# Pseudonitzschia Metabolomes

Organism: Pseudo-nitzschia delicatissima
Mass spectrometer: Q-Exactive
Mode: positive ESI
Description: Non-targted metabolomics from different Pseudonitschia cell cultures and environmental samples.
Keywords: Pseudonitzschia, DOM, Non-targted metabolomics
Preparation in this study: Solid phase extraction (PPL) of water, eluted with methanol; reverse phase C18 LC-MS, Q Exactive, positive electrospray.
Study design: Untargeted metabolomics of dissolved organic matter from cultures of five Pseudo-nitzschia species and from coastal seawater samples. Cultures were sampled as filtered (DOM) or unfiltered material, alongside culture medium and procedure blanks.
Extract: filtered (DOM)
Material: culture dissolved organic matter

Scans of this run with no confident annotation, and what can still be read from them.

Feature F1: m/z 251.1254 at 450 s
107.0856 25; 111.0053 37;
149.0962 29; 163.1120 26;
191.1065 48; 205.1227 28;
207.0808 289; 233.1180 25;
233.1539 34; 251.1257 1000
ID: Tentative composition C12H20NaO4+. A better scan would help confirm this.

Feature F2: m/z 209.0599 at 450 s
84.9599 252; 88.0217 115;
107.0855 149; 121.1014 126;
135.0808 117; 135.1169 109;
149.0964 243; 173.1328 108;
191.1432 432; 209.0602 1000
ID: Tentative composition C14H9O2+. Some main peaks are unassigned, so the spectrum may be mixed.

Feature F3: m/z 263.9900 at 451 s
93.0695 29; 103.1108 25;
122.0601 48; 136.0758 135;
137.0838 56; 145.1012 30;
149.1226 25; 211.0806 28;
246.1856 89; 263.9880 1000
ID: Likely inorganic or metal-containing ion. A better scan would help confirm this.

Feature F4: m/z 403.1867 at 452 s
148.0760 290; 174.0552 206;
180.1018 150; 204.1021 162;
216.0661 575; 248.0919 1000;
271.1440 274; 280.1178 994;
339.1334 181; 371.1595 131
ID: Ion C21H27N2O6+, likely [M+H]+ of C21H26N2O6; structure open.
Annotated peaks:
- m/z 371.1595 C20H23N2O5+ (loss of CH4O)
- m/z 339.1334 C19H19N2O4+ (loss of C2H8O2)
- m/z 280.1178 C14H18NO5+
- m/z 271.1440 C16H19N2O2+
- m/z 248.0919 C13H14NO4+
- m/z 216.0661 C12H10NO3+
- m/z 204.1021 C12H14NO2+
- m/z 180.1018 C10H14NO2+
- m/z 174.0552 C10H8NO2+
- m/z 148.0760 C9H10NO+

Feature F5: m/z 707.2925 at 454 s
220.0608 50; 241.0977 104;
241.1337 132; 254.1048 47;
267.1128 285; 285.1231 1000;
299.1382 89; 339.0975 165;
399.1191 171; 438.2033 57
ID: Tentative composition C36H43N4O11+.
Annotated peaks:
- m/z 438.2033 C24H28N3O5+
- m/z 399.1191 C20H19N2O7+
- m/z 339.0975 C18H15N2O5+
- m/z 299.1382 C17H19N2O3+
- m/z 285.1231 C16H17N2O3+
- m/z 267.1128 C16H15N2O2+
- m/z 241.1337 C15H17N2O+
- m/z 241.0977 C14H13N2O2+
- m/z 220.0608 C11H10NO4+

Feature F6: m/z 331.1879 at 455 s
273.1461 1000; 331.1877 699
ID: Tentative composition C18H28NaO4+.
Annotated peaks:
- m/z 331.1877 C18H28NaO4+ precursor
- m/z 273.1461 C15H22NaO3+ (loss of C3H6O)

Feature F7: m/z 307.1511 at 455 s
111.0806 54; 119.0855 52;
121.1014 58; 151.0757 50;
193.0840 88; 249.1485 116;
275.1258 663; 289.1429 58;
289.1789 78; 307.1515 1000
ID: Ion C15H24NaO5+, likely [M+Na]+ of C15H24O5; structure open. A better scan would help confirm this.
Annotated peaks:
- m/z 307.1515 C15H24NaO5+ precursor
- m/z 275.1258 C14H20NaO4+ (loss of CH4O)
- m/z 249.1485 C15H21O3+ (loss of H3NaO2)
- m/z 193.0840 C9H14NaO3+
- m/z 151.0757 C9H11O2+
- m/z 121.1014 C9H13+
- m/z 119.0855 C9H11+
- m/z 111.0806 C7H11O+
Candidates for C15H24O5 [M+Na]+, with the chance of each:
- Dihydroartemisinin, CC1CCC2C(C)C(O)OC3OC4(C)CCC1C32OO4 (30%)
- CC1CCC2C(C)C(O)OC3OCC4(C)CC1C32OO4 (14%)
- CC(C=O)C1CCC(C)C2CCC3(C)OOC12C(O)O3 (11%)
- CC1C(O)OC2OC3(C)CCC4(C)CCCC1C24OO3 (4%)
- CC1CCC2C(C)C(O)OC3OC4(C)OC32C1CC4O (3%)
- none of these (38%)

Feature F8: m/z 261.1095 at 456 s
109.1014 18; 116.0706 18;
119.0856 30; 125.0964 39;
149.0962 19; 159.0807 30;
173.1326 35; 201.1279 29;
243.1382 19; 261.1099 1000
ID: Ion C13H18NaO4+, likely [M+Na]+ of C13H18O4; structure open. A better scan would help confirm this.
Annotated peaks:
- m/z 261.1099 C13H18NaO4+ precursor
- m/z 159.0807 C11H11O+
- m/z 149.0962 C10H13O+
- m/z 125.0964 C8H13O+
- m/z 119.0856 C9H11+
- m/z 109.1014 C8H13+

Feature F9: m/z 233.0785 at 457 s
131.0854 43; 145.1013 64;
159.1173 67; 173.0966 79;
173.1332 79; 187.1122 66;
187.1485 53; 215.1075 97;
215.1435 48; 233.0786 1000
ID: Ion C11H14NaO4+, likely [M+Na]+ of C11H14O4; structure open.

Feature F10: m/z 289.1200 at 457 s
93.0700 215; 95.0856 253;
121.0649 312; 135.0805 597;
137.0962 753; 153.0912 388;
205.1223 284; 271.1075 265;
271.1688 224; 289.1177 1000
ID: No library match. Ranked ion formulas (unconfirmed): C13H22O5P+ (73% of fragment height); C18H18NaO2+ (77% of fragment height). The first would be C13H21O5P as [M+H]+. Under C13H22O5P+: peaks explained: 205.1223 C13H17O2+, 153.0912 C9H13O2+, 137.0962 C9H13O+, 135.0805 C9H11O+, 121.0649 C8H9O+, 95.0856 C7H11+, 93.0700 C7H9+.

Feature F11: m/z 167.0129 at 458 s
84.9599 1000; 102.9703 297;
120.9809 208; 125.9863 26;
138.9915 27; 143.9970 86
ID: Likely inorganic or metal-containing ion.

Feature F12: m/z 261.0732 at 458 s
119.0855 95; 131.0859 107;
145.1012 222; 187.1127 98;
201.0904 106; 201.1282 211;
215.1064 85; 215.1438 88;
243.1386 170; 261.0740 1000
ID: Ion C12H14NaO5+, likely [M+Na]+ of C12H14O5; structure open.

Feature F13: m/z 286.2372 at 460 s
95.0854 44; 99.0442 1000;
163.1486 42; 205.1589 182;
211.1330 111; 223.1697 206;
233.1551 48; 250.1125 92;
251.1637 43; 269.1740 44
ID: Tentative composition C16H32NO3+. A better scan would help confirm this.
Annotated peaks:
- m/z 223.1697 C14H23O2+ (loss of C2H9NO)
- m/z 205.1589 C14H21O+ (loss of C2H11NO2)
- m/z 99.0442 C5H7O2+
- m/z 95.0854 C7H11+

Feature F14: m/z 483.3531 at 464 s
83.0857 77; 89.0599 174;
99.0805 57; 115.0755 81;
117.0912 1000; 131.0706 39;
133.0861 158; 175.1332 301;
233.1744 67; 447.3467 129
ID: [M+H]+ of C24H50O9; best candidate, uncertain: PPG (8), CC(O)COC(C)COC(C)COC(C)COC(C)COC(C)COC(C)COC(C)CO.
Annotated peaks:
- m/z 233.1744 C12H25O4+
- m/z 175.1332 C9H19O3+
- m/z 133.0861 C6H13O3+
- m/z 117.0912 C6H13O2+
- m/z 115.0755 C6H11O2+
- m/z 99.0805 C6H11O+
- m/z 89.0599 C4H9O2+
- m/z 83.0857 C6H11+
Candidates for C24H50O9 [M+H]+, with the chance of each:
- PPG (8), CC(O)COC(C)COC(C)COC(C)COC(C)COC(C)COC(C)COC(C)CO (60%)
- CC(O)COC(C)COC(C)COC(C)COCC(C)OCC(C)OCC(C)OCC(C)O (6%)
- OCCCOCCCOCCCOCCCOCCCOCCCOCCCOCCCO (6%)
- none of these (28%)

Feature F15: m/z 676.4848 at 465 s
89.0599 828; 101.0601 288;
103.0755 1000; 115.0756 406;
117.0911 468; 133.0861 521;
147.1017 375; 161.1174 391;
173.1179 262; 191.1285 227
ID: Ion C32H70NO13+, likely [M+NH4]+ of C32H66O13; structure open.
Annotated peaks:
- m/z 191.1285 C9H19O4+
- m/z 173.1179 C9H17O3+
- m/z 161.1174 C8H17O3+
- m/z 147.1017 C7H15O3+
- m/z 133.0861 C6H13O3+
- m/z 117.0911 C6H13O2+
- m/z 115.0756 C6H11O2+
- m/z 103.0755 C5H11O2+
- m/z 101.0601 C5H9O2+
- m/z 89.0599 C4H9O2+

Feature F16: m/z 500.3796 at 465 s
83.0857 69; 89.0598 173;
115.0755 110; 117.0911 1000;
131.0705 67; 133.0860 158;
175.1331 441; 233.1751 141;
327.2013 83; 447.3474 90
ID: Likely PPG (8), CC(O)COC(C)COC(C)COC(C)COC(C)COC(C)COC(C)COC(C)CO or a close isomer (C24H50O9, [M+NH4]+).
Annotated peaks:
- m/z 327.2013 C14H31O8+
- m/z 233.1751 C12H25O4+
- m/z 175.1331 C9H19O3+
- m/z 133.0860 C6H13O3+
- m/z 131.0705 C6H11O3+
- m/z 117.0911 C6H13O2+
- m/z 115.0755 C6H11O2+
- m/z 89.0598 C4H9O2+
- m/z 83.0857 C6H11+
Candidates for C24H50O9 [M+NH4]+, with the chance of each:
- PPG (8), CC(O)COC(C)COC(C)COC(C)COC(C)COC(C)COC(C)COC(C)CO (46%)
- CC(O)COC(C)COC(C)COC(C)COCC(C)OCC(C)OCC(C)OCC(C)O (11%)
- OCCCOCCCOCCCOCCCOCCCOCCCOCCCOCCCO (7%)
- none of these (36%)

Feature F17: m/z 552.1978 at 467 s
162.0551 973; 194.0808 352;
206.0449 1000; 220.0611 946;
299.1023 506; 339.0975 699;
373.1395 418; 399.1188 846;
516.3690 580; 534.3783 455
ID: Tentative composition C28H30N3O9+. Another ion of the same compound would help confirm this.
Annotated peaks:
- m/z 399.1188 C20H19N2O7+
- m/z 373.1395 C19H21N2O6+
- m/z 339.0975 C18H15N2O5+
- m/z 299.1023 C16H15N2O4+
- m/z 220.0611 C11H10NO4+
- m/z 206.0449 C10H8NO4+
- m/z 194.0808 C10H12NO3+
- m/z 162.0551 C9H8NO2+

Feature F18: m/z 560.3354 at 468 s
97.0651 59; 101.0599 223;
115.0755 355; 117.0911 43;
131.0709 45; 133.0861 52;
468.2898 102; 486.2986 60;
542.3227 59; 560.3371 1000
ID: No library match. Ranked ion formulas (unconfirmed): C28H51NO8P+ (88% of fragment height). The first would be C28H50NO8P as [M+H]+. Under C28H51NO8P+: fragments: 542.3227 C28H49NO7P+, 486.2986 C25H45NO6P+, 468.2898 C25H43NO5P+, 131.0709 C6H11O3+, 117.0911 C6H13O2+, 115.0755 C6H11O2+, 101.0599 C5H9O2+, 97.0651 C6H9O+.

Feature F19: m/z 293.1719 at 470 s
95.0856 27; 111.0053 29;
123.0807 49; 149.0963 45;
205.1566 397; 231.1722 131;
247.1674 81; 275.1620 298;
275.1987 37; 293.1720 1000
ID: Ion C15H26NaO4+, likely [M+Na]+ of C15H26O4; structure open.
Annotated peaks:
- m/z 293.1720 C15H26NaO4+ precursor
- m/z 275.1620 C15H24NaO3+ (loss of H2O)
- m/z 247.1674 C14H24NaO2+ (loss of CH2O2)
- m/z 231.1722 C14H24NaO+ (loss of CH2O3)
- m/z 205.1566 C12H22NaO+ (loss of C3H4O3)
- m/z 149.0963 C10H13O+
- m/z 123.0807 C8H11O+
- m/z 111.0053 C3H4NaO3+
- m/z 95.0856 C7H11+

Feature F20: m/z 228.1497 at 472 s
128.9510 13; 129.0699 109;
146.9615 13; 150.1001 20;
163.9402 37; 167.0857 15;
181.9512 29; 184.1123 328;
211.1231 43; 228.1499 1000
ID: Tentative composition C14H18N3+.
Annotated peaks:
- m/z 228.1499 C14H18N3+ precursor
- m/z 211.1231 C14H15N2+ (loss of NH3)
- m/z 184.1123 C13H14N+ (loss of CH4N2)
- m/z 167.0857 C13H11+ (loss of CH7N3)
- m/z 129.0699 C10H9+ (loss of C4H9N3)
Candidates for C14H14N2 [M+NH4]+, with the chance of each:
- CC(C#N)C1CCC(C#N)c2ccccc21 (23%)
- none of these (77%)

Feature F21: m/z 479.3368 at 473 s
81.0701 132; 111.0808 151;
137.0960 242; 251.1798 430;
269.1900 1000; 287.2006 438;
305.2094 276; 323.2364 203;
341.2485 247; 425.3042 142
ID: Ion C28H47O6+, likely [M+H]+ of C28H46O6; structure open.
Annotated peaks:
- m/z 425.3042 C28H41O3+ (loss of 3 H2O)
- m/z 287.2006 C19H27O2+
- m/z 251.1798 C19H23+
- m/z 137.0960 C9H13O+
- m/z 111.0808 C7H11O+
- m/z 81.0701 C6H9+

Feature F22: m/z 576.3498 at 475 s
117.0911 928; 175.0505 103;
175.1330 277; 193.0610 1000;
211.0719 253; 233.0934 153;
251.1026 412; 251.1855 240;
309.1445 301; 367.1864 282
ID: Ion C27H50N3O10+, likely [M+NH4]+ of C27H46N2O10; structure open. Another ion of the same compound would help confirm this.
Annotated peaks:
- m/z 309.1445 C15H21N2O5+
- m/z 251.1855 C12H27O5+
- m/z 251.1026 C12H15N2O4+
- m/z 233.0934 C12H13N2O3+
- m/z 211.0719 C9H11N2O4+
- m/z 193.0610 C9H9N2O3+
- m/z 175.1330 C9H19O3+
- m/z 175.0505 C9H7N2O2+
- m/z 117.0911 C6H13O2+

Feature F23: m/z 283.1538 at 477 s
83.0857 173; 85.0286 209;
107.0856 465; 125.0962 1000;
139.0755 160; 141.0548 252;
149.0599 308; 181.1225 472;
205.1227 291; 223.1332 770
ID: Ion C15H23O5+, likely [M+H]+ of C15H22O5; structure open.
Annotated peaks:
- m/z 223.1332 C13H19O3+ (loss of C2H4O2)
- m/z 205.1227 C13H17O2+ (loss of C2H6O3)
- m/z 181.1225 C11H17O2+
- m/z 149.0599 C9H9O2+
- m/z 141.0548 C7H9O3+
- m/z 139.0755 C8H11O2+
- m/z 125.0962 C8H13O+
- m/z 107.0856 C8H11+
- m/z 85.0286 C4H5O2+
- m/z 83.0857 C6H11+

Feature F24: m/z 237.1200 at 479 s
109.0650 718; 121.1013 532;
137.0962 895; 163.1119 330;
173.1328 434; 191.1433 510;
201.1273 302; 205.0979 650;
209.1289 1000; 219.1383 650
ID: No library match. No confident formula. Low-mass fragments fit 173.1328 C13H17+, 163.1119 C11H15O+, 137.0962 C9H13O+, 109.0650 C7H9O+.

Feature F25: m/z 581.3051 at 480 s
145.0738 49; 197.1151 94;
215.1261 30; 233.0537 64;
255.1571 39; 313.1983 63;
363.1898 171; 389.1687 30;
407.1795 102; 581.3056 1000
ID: Ion C27H46N2NaO10+, likely [M+Na]+ of C27H46N2O10; structure open.
Annotated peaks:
- m/z 581.3056 C27H46N2NaO10+ precursor
- m/z 407.1795 C18H28N2NaO7+
- m/z 389.1687 C18H26N2NaO6+
- m/z 363.1898 C17H28N2NaO5+
- m/z 255.1571 C12H24NaO4+
- m/z 233.0537 C9H10N2NaO4+
- m/z 215.1261 C9H20NaO4+
- m/z 197.1151 C9H18NaO3+
- m/z 145.0738 C7H10N2Na+

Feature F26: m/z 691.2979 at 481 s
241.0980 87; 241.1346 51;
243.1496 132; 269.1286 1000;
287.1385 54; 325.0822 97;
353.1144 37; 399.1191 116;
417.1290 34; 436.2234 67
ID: Tentative composition C36H43N4O10+.
Annotated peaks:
- m/z 436.2234 C25H30N3O4+
- m/z 399.1191 C20H19N2O7+
- m/z 325.0822 C17H13N2O5+
- m/z 287.1385 C16H19N2O3+
- m/z 269.1286 C16H17N2O2+
- m/z 243.1496 C15H19N2O+
- m/z 241.1346 C15H17N2O+
- m/z 241.0980 C14H13N2O2+

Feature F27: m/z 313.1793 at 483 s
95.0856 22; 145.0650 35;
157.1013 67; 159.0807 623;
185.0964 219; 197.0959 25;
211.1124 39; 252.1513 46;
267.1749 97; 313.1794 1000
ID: Ion C20H25O3+, likely [M+H]+ of C20H24O3; structure open.
Annotated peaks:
- m/z 313.1794 C20H25O3+ precursor
- m/z 267.1749 C19H23O+ (loss of CH2O2)
- m/z 211.1124 C15H15O+
- m/z 197.0959 C14H13O+
- m/z 185.0964 C13H13O+
- m/z 159.0807 C11H11O+
- m/z 157.1013 C12H13+
- m/z 145.0650 C10H9O+
Candidates, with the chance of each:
- C=C(C)c1ccc2c(c1)C(=O)CC1C(C)(C(=O)O)CCCC21C as [M+H]+ (in silico) (9%)
- 15-Hydroxy-7-oxodehydroabietic acid, CC(C)(O)c1ccc2c(c1)C(=O)CC1C(C)(C(=O)O)CCCC21C as [M+H-H2O]+ (8%)
- none of these (83%)

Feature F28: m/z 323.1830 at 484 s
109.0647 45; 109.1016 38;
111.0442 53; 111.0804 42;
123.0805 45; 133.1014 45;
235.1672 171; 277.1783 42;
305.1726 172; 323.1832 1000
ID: Tentative composition C16H28NaO5+.
Annotated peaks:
- m/z 323.1832 C16H28NaO5+ precursor
- m/z 305.1726 C16H26NaO4+ (loss of H2O)
- m/z 277.1783 C15H26NaO3+ (loss of CH2O2)
- m/z 235.1672 C13H24NaO2+ (loss of C3H4O3)
- m/z 133.1014 C10H13+
- m/z 123.0805 C8H11O+
- m/z 111.0804 C7H11O+
- m/z 111.0442 C6H7O2+
- m/z 109.1016 C8H13+
- m/z 109.0647 C7H9O+

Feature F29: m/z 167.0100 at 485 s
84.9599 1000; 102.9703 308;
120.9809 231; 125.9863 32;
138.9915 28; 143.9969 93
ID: Reads as calcium adduct ion (CaC3H8N2O2Na+).

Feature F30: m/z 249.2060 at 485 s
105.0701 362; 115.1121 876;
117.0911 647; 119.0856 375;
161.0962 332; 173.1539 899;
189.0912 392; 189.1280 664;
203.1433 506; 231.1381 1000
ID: Ion C13H29O4+, likely [M+H]+ of C13H28O4; structure open.
